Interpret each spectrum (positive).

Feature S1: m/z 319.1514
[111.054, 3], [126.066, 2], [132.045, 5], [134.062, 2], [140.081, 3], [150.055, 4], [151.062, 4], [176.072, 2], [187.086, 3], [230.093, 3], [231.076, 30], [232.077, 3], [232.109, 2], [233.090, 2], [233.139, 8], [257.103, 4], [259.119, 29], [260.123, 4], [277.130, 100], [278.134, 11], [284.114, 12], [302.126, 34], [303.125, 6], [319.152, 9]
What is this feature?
Tentative composition C14H19N6O3+. A better scan would help confirm this. Retention 121 s.
Fragment ions: 319.152 C14H19N6O3+ (precursor); 302.126 C14H16N5O3+; 284.114 C14H14N5O2+; 277.130 C13H17N4O3+; 259.119 C13H15N4O2+; 257.103 C13H13N4O2+; 233.139 C12H17N4O+; 231.076 C12H11N2O3+; 150.055 C8H8NO2+; 132.045 C8H6NO+

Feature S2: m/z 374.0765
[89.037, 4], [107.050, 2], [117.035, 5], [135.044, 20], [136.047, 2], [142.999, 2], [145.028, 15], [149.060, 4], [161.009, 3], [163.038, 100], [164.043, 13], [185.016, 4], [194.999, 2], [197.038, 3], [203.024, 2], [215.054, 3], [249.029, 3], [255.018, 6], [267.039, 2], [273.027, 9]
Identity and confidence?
Formula: undetermined. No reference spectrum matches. Retention 128 s.

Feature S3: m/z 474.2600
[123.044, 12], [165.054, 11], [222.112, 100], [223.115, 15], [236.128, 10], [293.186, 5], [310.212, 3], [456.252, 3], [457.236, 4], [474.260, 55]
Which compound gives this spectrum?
[M+H]+ of C25H35N3O6, probably Di-dihydrocaffeoyl spermidine, O=C(CCc1ccc(O)c(O)c1)NCCCCNCCCNC(=O)CCc1ccc(O)c(O)c1. Retention 163 s.
Fragment ions: 474.260 C25H36N3O6+ (precursor); 293.186 C16H25N2O3+; 236.128 C13H18NO3+; 222.112 C12H16NO3+; 165.054 C9H9O3+; 123.044 C7H7O2+
Structure candidates for C25H35N3O6 [M+H]+, most likely first: Di-dihydrocaffeoyl spermidine, O=C(CCc1ccc(O)c(O)c1)NCCCCNCCCNC(=O)CCc1ccc(O)c(O)c1 (0.80); NCCCCN(CCCNC(=O)CCc1ccc(O)c(O)c1)C(=O)CCc1ccc(O)c(O)c1 (0.06); NCCCNCCCCN(C(=O)CCc1ccc(O)c(O)c1)C(=O)CCc1ccc(O)c(O)c1 (0.03); NCCCN(CCCCNC(=O)CCc1ccc(O)c(O)c1)C(=O)CCc1ccc(O)c(O)c1 (0.03); something else (0.08)

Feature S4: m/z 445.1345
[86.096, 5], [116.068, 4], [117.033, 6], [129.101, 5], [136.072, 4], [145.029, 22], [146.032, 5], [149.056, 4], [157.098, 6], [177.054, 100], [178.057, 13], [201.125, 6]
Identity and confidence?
Candidate ion formulas, none certain: C20H21N4O8+ (93% of fragment height). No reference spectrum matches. Retention 179 s.

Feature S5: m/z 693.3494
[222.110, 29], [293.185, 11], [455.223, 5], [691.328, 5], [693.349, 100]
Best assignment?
C37H49N4O9+; most likely C37H48N4O9 as [M+H]+. No structure assigned. Retention 189 s.
Fragment ions: 693.349 C37H49N4O9+ (precursor); 293.185 C16H25N2O3+
Structure candidates for C37H48N4O9 [M+H]+, most likely first: O=C(C=Cc1ccc(O)c(O)c1)NCCCN(CCCCNCCCNC(=O)CCc1ccc(O)c(O)c1)C(=O)CCc1ccc(O)c(O)c1 (0.46); something else (0.54)

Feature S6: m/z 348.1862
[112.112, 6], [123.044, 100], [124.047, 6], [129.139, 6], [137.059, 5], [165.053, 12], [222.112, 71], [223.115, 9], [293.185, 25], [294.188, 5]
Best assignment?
Small ions: 129.139 C7H17N2+, 112.112 C7H14N+. Formula: undetermined. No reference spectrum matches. Retention 194 s.

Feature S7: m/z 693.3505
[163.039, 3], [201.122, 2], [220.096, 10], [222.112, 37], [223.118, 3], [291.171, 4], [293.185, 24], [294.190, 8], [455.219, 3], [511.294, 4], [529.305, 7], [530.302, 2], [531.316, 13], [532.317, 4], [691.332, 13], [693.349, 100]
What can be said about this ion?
[M+H]+ of C37H48N4O9, probably O=C(C=Cc1ccc(O)c(O)c1)NCCCN(CCCCNCCCNC(=O)CCc1ccc(O)c(O)c1)C(=O)CCc1ccc(O)c(O)c1. Likely class: Phenols. Retention 199 s.
Fragment ions: 693.349 C37H49N4O9+ (precursor); 529.305 C33H41N2O4+; 293.185 C16H25N2O3+; 222.112 C12H16NO3+; 220.096 C12H14NO3+; 201.122 C9H17N2O3+; 163.039 C9H7O3+ caffeoyl acylium
Structure candidates for C37H48N4O9 [M+H]+, most likely first: O=C(C=Cc1ccc(O)c(O)c1)NCCCN(CCCCNCCCNC(=O)CCc1ccc(O)c(O)c1)C(=O)CCc1ccc(O)c(O)c1 (0.72); something else (0.28)

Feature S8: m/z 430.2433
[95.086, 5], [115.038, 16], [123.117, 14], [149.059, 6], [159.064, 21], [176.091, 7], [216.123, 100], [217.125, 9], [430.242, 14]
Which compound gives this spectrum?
[M+H]+ of C21H35NO8, probably COC(=O)CCC(=O)OCCN1C(C)(C)CC(OC(=O)CCC(=O)OC)CC1(C)C. Retention 205 s.
Fragment ions: 430.242 C21H36NO8+ (precursor); 216.123 C10H18NO4+; 176.091 C7H14NO4+; 159.064 C7H11O4+; 149.059 C9H9O2+; 123.117 C9H15+; 115.038 C5H7O3+; 95.086 C7H11+
Structure candidates for C21H35NO8 [M+H]+, most likely first: COC(=O)CCC(=O)OCCN1C(C)(C)CC(OC(=O)CCC(=O)OC)CC1(C)C (0.77); something else (0.23)

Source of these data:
Organism or sample type: Solanum tuberosum
Mass spectrometer: maXis
Preparation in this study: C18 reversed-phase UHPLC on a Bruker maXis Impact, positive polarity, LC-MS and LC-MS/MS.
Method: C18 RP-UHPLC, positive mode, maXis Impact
Dataset: Food potato 2018
Accession: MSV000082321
